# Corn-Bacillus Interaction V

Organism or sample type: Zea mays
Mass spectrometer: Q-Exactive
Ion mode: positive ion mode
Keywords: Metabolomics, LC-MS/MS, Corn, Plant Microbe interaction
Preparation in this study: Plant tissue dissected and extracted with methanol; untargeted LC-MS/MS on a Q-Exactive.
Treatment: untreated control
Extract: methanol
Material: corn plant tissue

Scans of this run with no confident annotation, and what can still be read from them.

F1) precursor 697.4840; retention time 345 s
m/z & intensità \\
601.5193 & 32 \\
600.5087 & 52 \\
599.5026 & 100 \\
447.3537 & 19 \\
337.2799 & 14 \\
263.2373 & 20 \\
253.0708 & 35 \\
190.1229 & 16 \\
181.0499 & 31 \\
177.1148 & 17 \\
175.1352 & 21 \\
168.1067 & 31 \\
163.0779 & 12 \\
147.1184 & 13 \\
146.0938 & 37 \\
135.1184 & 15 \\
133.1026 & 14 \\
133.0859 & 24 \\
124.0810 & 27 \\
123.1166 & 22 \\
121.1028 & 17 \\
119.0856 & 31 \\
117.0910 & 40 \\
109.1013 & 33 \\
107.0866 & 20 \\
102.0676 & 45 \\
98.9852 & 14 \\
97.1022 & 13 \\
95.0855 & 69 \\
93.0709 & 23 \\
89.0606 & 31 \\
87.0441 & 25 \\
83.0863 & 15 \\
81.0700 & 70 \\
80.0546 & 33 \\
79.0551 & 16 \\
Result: Likely formula C39H69O8P ([M+H]+, ion C39H70O8P+). A better scan would help confirm this.
Peak formulas, by exact mass: m/z 79.0551 C6H7+ | m/z 81.0700 C6H9+ | m/z 83.0863 C6H11+ | m/z 87.0441 C4H7O2+ | m/z 93.0709 C7H9+ | m/z 95.0855 C7H11+ | m/z 97.1022 C7H13+ | m/z 98.9852 H4O4P+ | m/z 109.1013 C8H13+ | m/z 117.0910 C6H13O2+ | m/z 119.0856 C9H11+ | m/z 123.1166 C9H15+ | m/z 181.0499 C9H9O4+ | m/z 263.2373 C18H31O+ | m/z 599.5026 C39H67O4+ (loss of H3PO4) | m/z 600.5087 C39H68O4+• | m/z 601.5193 C39H69O4+ (loss of HO4P)

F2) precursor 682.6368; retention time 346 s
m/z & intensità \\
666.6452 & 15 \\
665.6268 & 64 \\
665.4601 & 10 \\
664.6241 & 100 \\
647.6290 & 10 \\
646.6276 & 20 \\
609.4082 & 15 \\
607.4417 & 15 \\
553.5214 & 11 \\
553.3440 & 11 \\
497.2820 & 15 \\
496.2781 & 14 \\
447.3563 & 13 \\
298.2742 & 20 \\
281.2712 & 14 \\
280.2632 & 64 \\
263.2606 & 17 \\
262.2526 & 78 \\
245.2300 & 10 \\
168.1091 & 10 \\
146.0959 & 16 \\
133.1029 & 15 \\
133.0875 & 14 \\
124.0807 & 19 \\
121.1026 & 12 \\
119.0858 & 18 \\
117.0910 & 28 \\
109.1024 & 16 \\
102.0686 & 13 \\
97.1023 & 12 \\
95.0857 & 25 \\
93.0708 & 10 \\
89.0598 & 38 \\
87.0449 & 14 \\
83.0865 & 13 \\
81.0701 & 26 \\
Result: A weak lead: Cer 42:1;O4, C42H83NO5, [M+H]+.
Peak formulas, by exact mass: m/z 81.0701 C6H9+ | m/z 83.0865 C6H11+ | m/z 87.0449 C4H7O2+ | m/z 93.0708 C7H9+ | m/z 95.0857 C7H11+ | m/z 117.0910 C6H13O2+ | m/z 119.0858 C9H11+ | m/z 146.0959 C10H12N+ | m/z 262.2526 C18H32N+ | m/z 280.2632 C18H34NO+ | m/z 298.2742 C18H36NO2+ | m/z 553.5214 C35H69O4+ (loss of C7H15NO) | m/z 664.6241 C42H82NO4+ (loss of H2O)

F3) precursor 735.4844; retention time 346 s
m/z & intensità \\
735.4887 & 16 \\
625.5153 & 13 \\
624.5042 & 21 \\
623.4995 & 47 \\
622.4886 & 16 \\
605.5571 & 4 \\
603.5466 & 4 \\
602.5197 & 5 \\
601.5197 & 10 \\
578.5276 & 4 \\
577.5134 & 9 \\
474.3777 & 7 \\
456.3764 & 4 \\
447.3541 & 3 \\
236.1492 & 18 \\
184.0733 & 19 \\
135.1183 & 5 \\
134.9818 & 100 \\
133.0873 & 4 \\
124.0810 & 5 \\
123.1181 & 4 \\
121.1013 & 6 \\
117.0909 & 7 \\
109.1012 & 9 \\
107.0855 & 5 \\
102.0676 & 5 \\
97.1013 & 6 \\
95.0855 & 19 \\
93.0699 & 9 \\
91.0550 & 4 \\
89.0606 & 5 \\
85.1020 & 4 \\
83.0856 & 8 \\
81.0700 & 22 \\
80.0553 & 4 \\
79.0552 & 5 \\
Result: Fragments with one fitting formula: 121.1013 C9H13+, 109.1012 C8H13+, 107.0855 C8H11+, 97.1013 C7H13+, 95.0855 C7H11+, 93.0699 C7H9+, 83.0856 C6H11+, 81.0700 C6H9+.

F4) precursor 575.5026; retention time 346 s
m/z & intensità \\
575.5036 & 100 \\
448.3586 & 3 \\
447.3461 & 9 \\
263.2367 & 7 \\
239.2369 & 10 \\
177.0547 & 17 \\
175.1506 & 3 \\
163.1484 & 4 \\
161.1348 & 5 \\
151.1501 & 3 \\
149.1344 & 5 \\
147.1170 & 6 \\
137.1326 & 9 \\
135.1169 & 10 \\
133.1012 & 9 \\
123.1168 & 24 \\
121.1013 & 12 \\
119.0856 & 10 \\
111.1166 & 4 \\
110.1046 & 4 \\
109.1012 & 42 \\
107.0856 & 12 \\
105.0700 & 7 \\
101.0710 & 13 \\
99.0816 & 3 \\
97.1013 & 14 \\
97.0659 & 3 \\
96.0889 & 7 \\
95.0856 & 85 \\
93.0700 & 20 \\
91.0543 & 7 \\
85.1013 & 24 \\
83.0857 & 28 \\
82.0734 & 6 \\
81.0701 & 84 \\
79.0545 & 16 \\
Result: Candidate ion formulas, none certain: C37H67O4+ (93% of fragment height). Under C37H67O4+: main product ions: 447.3461 C28H47O4+, 263.2367 C18H31O+, 239.2369 C16H31O+, 177.0547 C10H9O3+, 163.1484 C12H19+, 147.1170 C11H15+, 137.1326 C10H17+, 135.1169 C10H15+, 133.1012 C10H13+, 123.1168 C9H15+, 121.1013 C9H13+, 119.0856 C9H11+, 111.1166 C8H15+, 109.1012 C8H13+, 107.0856 C8H11+, 105.0700 C8H9+, 97.1013 C7H13+, 95.0856 C7H11+, 93.0700 C7H9+, 91.0543 C7H7+, 85.1013 C6H13+, 83.0857 C6H11+, 81.0701 C6H9+, 79.0545 C6H7+.

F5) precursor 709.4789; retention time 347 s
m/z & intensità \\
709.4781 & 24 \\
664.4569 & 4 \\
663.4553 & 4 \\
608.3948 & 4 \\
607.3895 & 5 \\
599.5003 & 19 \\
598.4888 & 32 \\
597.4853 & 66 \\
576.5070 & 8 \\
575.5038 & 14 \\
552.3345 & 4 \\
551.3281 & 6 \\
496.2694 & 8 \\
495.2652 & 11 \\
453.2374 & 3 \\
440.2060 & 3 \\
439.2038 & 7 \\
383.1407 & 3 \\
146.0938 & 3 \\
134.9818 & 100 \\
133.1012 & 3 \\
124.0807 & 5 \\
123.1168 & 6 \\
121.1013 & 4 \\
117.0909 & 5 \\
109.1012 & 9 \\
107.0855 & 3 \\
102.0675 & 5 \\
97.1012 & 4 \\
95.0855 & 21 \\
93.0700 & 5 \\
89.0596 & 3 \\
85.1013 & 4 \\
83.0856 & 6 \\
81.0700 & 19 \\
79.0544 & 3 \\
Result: Tentatively CCCCCC=CCC=CCCCCCCCCCC(=O)OC(COC(=O)CCCCCCCCCCCCC)COP(=O)(O)OC or a related isomer (C38H71O8P, [M+Na]+). Likely class: Glycerophospholipids.
Chance of each structure for C38H71O8P [M+Na]+: CCCCCC=CCC=CCCCCCCCC(=O)OC(COC(=O)CCCCCCCCCCCCCCC)COP(=O)(O)OC (0.21) | CCCC=CCC=CCCCCCCCC(=O)OC(COC(=O)CCCCCCCCCCCCCCCCC)COP(=O)(O)OC (0.04) | CCCCCC=CCC=CCCCCCCCCCC(=O)OC(COC(=O)CCCCCCCCCCCCC)COP(=O)(O)OC (0.03) | CCCCCCC=CCC=CCCCCCCCC(=O)OC(COC(=O)CCCCCCCCCCCCCC)COP(=O)(O)OC (0.03) | something else (0.69)
Peak formulas, by exact mass: m/z 81.0700 C6H9+ | m/z 83.0856 C6H11+ | m/z 85.1013 C6H13+ | m/z 93.0700 C7H9+ | m/z 95.0855 C7H11+ | m/z 97.1012 C7H13+ | m/z 109.1012 C8H13+ | m/z 117.0909 C6H13O2+ | m/z 123.1168 C9H15+ | m/z 134.9818 CH5NaO4P+ | m/z 599.5003 C37H68NaO4+ (loss of CH3O4P) | m/z 709.4781 C38H71NaO8P+ (precursor)

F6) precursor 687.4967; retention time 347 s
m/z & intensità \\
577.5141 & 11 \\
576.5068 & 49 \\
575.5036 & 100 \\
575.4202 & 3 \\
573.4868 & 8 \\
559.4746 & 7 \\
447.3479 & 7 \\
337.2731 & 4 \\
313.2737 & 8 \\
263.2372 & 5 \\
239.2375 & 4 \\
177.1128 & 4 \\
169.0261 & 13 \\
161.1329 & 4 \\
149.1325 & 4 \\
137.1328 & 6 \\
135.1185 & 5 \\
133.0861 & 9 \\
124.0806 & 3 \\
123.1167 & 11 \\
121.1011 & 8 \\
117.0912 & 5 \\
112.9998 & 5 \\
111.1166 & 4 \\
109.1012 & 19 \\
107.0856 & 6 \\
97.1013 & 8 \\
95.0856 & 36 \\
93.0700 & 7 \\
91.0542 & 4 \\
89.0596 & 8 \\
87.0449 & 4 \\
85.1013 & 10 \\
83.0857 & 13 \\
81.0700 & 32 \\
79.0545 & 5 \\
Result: Likely formula C38H71O8P ([M+H]+, ion C38H72O8P+). Likely class: Glycerophospholipids.
Chance of each structure for C38H71O8P [M+H]+: CCCCCC=CCC=CCCCCCCCC(=O)OC(COC(=O)CCCCCCCCCCCCCCC)COP(=O)(O)OC (0.21) | CCCCCCCC=CCCCCCCCC(=O)OCC(COP(=O)(O)OC)OC(=O)CCCCCCCC=CCCCCCCC (0.05) | something else (0.74)
Peak formulas, by exact mass: m/z 79.0545 C6H7+ | m/z 81.0700 C6H9+ | m/z 83.0857 C6H11+ | m/z 85.1013 C6H13+ | m/z 93.0700 C7H9+ | m/z 95.0856 C7H11+ | m/z 97.1013 C7H13+ | m/z 107.0856 C8H11+ | m/z 109.1012 C8H13+ | m/z 112.9998 CH6O4P+ | m/z 117.0912 C6H13O2+ | m/z 121.1011 C9H13+ | m/z 123.1167 C9H15+ | m/z 137.1328 C10H17+ | m/z 169.0261 C4H10O5P+ | m/z 239.2375 C16H31O+ | m/z 263.2372 C18H31O+ | m/z 313.2737 C19H37O3+ | m/z 447.3479 C28H47O4+ | m/z 559.4746 C36H63O4+ (loss of C2H9O4P) | m/z 573.4868 C37H65O4+ (loss of CH7O4P) | m/z 575.5036 C37H67O4+ (loss of CH5O4P)

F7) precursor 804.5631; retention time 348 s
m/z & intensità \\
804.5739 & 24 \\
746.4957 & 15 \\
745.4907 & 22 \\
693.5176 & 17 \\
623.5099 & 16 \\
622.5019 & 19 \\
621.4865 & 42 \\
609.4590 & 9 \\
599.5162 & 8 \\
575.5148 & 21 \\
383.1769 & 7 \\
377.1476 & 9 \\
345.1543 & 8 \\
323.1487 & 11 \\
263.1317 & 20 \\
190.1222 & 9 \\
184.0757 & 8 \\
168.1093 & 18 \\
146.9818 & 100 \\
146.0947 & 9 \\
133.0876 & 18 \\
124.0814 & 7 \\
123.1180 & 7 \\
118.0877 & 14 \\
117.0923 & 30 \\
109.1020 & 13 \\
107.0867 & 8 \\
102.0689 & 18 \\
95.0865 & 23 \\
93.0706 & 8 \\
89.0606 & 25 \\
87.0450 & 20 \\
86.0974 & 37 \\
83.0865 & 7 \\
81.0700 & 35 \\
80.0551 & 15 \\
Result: Neutral losses: C3H9N to 745.4907. Fragments with one fitting formula: 109.1020 C8H13+, 93.0706 C7H9+, 89.0606 C4H9O2+, 81.0700 C6H9+.

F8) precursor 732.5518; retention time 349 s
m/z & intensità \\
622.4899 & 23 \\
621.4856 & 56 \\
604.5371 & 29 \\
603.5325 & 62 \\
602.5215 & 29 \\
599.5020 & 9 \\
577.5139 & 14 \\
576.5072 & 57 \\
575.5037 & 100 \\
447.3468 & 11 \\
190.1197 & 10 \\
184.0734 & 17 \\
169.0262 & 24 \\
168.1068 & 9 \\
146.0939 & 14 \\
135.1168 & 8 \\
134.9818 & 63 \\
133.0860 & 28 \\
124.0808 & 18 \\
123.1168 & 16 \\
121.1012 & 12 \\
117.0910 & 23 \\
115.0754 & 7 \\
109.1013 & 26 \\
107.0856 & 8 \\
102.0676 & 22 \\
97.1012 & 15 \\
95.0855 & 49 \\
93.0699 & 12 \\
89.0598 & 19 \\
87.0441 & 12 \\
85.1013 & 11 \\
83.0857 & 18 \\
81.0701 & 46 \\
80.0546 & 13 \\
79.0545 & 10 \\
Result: Likely formula C40H78NO8P ([M+H]+, ion C40H79NO8P+).
Chance of each structure for C40H75O8P [M+NH4]+: CCCCCC=CCC=CCCCCCCCC(=O)OC(COC(=O)CCCCCCCCCCCCCCC)COP(=O)(O)OCCC (0.10) | CCCCCC=CCC=CCCCCCCCCCC(=O)OC(COC(=O)CCCCCCCCCCCCCCC)COP(=O)(O)OC (0.04) | CCCCCCCCC=CCCCCCCCC(=O)OCC(COP(=O)(O)OC)OC(=O)CCCCCCCC=CCCCCCCCC (0.04) | something else (0.82)
Peak formulas, by exact mass: m/z 79.0545 C6H7+ | m/z 81.0701 C6H9+ | m/z 83.0857 C6H11+ | m/z 85.1013 C6H13+ | m/z 87.0441 C4H7O2+ | m/z 93.0699 C7H9+ | m/z 95.0855 C7H11+ | m/z 97.1012 C7H13+ | m/z 107.0856 C8H11+ | m/z 109.1013 C8H13+ | m/z 115.0754 C6H11O2+ | m/z 117.0910 C6H13O2+ | m/z 121.1012 C9H13+ | m/z 123.1168 C9H15+ | m/z 135.1168 C10H15+ | m/z 169.0262 C4H10O5P+ | m/z 184.0734 C5H15NO4P+ | m/z 575.5037 C37H67O4+ (loss of C3H12NO4P) | m/z 599.5020 C39H67O4+ (loss of CH12NO4P) | m/z 603.5325 C39H71O4+ (loss of CH8NO4P) | m/z 621.4856 C34H70O7P+ (loss of C6H9NO)
